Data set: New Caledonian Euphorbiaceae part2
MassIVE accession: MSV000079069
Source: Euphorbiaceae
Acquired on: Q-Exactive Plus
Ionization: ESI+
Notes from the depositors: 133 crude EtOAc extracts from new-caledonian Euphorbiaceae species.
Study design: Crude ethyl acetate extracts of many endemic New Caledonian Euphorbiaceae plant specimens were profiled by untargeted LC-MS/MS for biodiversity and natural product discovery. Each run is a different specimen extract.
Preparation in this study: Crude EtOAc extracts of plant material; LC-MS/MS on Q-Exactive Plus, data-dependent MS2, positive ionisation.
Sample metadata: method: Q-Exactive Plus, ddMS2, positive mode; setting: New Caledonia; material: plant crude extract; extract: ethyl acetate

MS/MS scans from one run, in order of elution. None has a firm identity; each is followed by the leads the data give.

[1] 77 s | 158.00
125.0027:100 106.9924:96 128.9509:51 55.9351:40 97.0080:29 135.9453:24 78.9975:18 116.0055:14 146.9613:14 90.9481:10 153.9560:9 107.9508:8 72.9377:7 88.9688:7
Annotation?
Likely inorganic or metal-containing ion. Confidence 0.80.

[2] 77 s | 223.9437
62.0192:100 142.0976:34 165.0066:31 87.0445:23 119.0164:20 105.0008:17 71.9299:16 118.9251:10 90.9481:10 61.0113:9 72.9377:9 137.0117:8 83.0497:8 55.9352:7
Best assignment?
Likely inorganic or metal-containing ion. This scan alone may not settle the call. Confidence 0.78.

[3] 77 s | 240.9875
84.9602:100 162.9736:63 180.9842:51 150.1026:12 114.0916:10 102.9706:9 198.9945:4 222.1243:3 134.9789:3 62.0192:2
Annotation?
Likely inorganic or metal-containing ion. Confidence 0.80.
